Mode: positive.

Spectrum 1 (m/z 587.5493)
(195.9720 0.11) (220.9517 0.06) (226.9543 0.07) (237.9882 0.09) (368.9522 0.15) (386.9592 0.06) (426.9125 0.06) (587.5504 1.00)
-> Reads as inorganic or metal-containing ion. It comes off at 13.1 min.

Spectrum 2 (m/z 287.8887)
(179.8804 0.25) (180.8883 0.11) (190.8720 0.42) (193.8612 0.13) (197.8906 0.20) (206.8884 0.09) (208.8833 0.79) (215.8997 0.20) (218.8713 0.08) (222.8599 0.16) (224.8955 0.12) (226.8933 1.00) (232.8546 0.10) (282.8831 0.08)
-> Reads as inorganic or metal-containing ion. It comes off at 13.3 min.

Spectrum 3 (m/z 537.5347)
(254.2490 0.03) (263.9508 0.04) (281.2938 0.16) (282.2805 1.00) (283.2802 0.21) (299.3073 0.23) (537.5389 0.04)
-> Best ion formula, uncertain: C34H69N2O2+. This scan alone may not settle the call. It comes off at 12.1 min.

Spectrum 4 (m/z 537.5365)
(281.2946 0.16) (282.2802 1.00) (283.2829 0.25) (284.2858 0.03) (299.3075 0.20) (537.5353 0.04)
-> Best ion formula, uncertain: C34H69N2O2+. This scan alone may not settle the call. It comes off at 12.0 min.

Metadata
Species: Coffea arabica
Acquired on: maXis
Preparation in this study: Solid coffee extracted in ethanol-water 19:1, brewed coffee in ethanol-water 9:1 (FoodOmics protocol); sulfadimethoxine internal standard; C18 reverse-phase UHPLC, Bruker maXis Impact HD, ESI positive, MS/MS.
Study design: Coffee products (ground, whole-bean and brewed) were profiled by untargeted LC-MS/MS as part of a food metabolomics class project. The design compares solid coffee extracts with brewed liquid coffee extracts across commercial products.
Extract: ethanol-water (19:1)
Material: solid coffee (ground or whole beans)
Latitude and longitude as deposited: 32.87 N, 117.23 W
Coffee form: ground
Method: C18 reverse phase UHPLC, maXis Impact HD, ESI positive
Dataset: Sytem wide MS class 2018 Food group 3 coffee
